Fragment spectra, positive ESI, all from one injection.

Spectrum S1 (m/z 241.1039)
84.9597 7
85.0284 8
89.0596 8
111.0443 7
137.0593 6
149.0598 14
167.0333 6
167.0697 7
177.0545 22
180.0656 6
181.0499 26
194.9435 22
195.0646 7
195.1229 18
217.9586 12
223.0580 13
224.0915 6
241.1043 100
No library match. No formula scored well. Low-mass fragments fit 89.0596 C4H9O2+, 85.0284 C4H5O2+. Commonly read as 89.0596 (polyethylene glycol unit), though other structures fit. Observed at 0.6 min.

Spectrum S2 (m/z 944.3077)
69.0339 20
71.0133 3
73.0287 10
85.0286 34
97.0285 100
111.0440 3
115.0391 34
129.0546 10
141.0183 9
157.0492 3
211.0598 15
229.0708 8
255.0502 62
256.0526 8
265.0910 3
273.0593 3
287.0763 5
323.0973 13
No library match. No formula scored well. Low-mass fragments fit 115.0391 C5H7O3+, 85.0286 C4H5O2+, 73.0287 C3H5O2+, 69.0339 C4H5O+. Observed at 0.4 min.

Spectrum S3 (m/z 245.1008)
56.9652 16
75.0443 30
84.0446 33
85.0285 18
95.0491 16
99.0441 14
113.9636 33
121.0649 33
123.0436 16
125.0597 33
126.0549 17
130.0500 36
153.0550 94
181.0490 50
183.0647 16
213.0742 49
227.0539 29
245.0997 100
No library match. No formula scored well. Precursor loses CH4O to 213.0742, C6H10O4 to 99.0441. Low-mass fragments fit 85.0285 C4H5O2+, 84.0446 C4H6NO+, 75.0443 C3H7O2+. Commonly read as 84.0446 (glutamate or glutamine fragment), though other structures fit. Observed at 0.5 min.

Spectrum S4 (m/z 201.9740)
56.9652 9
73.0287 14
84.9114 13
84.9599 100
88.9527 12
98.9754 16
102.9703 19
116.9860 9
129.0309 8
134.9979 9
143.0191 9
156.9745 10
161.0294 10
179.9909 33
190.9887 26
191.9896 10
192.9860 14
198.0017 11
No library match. No formula scored well. Observed at 0.2 min.

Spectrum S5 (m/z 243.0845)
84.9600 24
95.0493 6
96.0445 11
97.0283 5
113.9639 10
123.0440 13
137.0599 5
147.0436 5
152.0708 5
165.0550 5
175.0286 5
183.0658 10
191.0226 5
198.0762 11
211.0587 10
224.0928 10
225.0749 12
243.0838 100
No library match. No formula scored well. Precursor loses H2O to 225.0749, CH4O to 211.0587. Observed at 0.5 min.

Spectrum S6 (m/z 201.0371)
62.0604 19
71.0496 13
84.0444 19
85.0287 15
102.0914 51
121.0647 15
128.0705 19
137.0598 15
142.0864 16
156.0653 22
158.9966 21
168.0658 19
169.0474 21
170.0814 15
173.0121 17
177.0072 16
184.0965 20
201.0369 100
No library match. No formula scored well. Low-mass fragments fit 85.0287 C4H5O2+, 71.0496 C4H7O+. Observed at 0.4 min.

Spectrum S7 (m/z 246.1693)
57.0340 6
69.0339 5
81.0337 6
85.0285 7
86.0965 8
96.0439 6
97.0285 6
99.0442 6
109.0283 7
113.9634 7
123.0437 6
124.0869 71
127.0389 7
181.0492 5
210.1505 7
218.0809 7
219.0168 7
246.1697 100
Tentative composition C12H24NO4+. Observed at 0.6 min.

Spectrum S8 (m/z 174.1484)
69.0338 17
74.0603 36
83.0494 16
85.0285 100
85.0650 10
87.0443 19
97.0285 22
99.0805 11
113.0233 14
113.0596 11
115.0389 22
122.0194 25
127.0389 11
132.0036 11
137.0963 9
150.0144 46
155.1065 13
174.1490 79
Ion C9H20NO2+, likely [M+H]+ of C9H19NO2; structure open. Observed at 0.6 min.
Peak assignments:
174.1490 C9H20NO2+ precursor
99.0805 C6H11O+
87.0443 C4H7O2+
85.0650 C5H9O+
85.0285 C4H5O2+
83.0494 C5H7O+
74.0603 C3H8NO+
69.0338 C4H5O+

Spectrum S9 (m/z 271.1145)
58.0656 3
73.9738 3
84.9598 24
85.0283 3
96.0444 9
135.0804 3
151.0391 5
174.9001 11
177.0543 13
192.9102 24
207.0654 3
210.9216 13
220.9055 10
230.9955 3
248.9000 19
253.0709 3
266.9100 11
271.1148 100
Reads as inorganic or metal-containing ion. Observed at 0.7 min.

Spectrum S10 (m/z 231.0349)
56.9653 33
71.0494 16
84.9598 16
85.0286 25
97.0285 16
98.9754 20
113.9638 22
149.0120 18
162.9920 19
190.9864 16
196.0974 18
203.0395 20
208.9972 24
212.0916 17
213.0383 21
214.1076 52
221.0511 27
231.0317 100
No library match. No formula scored well. Precursor loses CO to 203.0395. Observed at 0.3 min.

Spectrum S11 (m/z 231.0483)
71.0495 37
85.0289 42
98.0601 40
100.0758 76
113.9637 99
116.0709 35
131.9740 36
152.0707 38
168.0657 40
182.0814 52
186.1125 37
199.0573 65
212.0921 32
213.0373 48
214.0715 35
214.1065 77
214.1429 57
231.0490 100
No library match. No formula scored well. Precursor loses H2O to 213.0373. Low-mass fragments fit 85.0289 C4H5O2+. Observed at 0.4 min.

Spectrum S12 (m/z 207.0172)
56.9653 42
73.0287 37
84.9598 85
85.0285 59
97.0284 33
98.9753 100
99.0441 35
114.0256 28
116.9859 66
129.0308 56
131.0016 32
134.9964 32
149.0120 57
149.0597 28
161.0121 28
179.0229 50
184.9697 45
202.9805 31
Tentative composition C12H3N2O2+. Possibly formed in the source. Some main peaks are unassigned, so the spectrum may be mixed. Observed at 0.3 min.

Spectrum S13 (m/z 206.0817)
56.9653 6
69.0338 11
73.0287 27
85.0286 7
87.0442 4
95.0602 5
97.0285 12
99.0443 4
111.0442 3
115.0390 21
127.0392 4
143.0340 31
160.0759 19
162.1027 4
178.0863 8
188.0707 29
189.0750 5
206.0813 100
Tentative composition C11H12NO3+. Observed at 0.4 min.
Peak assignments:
206.0813 C11H12NO3+ precursor
188.0707 C11H10NO2+
178.0863 C10H12NO2+
160.0759 C10H10NO+
127.0392 C6H7O3+
115.0390 C5H7O3+
111.0442 C6H7O2+
99.0443 C5H7O2+
97.0285 C5H5O2+
87.0442 C4H7O2+
85.0286 C4H5O2+
73.0287 C3H5O2+
69.0338 C4H5O+

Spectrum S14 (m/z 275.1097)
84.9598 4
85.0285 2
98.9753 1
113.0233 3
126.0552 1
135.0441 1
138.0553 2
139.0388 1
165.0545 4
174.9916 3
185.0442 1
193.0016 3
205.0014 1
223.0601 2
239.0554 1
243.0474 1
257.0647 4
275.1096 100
Tentative composition C10H20NaO7+. Another ion of the same compound would help confirm this. Observed at 0.4 min.

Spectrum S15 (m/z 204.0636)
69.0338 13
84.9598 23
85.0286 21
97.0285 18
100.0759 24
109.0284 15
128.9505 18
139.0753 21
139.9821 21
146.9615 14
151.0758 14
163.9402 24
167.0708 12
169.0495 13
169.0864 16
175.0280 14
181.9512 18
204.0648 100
Tentative composition C9H11NNaO3+. Another ion of the same compound would help confirm this. Observed at 0.6 min.
Peak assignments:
204.0648 C9H11NNaO3+ precursor
167.0708 C9H11O3+
151.0758 C9H11O2+
139.0753 C8H11O2+
109.0284 C6H5O2+
100.0759 C5H10NO+
97.0285 C5H5O2+
85.0286 C4H5O2+
69.0338 C4H5O+

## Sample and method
Species: Mus musculus
Mass spectrometer: Q Exactive
Study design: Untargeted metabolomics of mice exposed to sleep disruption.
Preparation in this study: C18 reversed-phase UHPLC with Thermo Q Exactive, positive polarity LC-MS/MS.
Treatment: sleep disruption (group not specified)
Strain: C57BL/6N
Method: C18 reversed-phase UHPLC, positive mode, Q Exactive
Data set: ONR MouseStudy
Keywords: Sleep disruption
MassIVE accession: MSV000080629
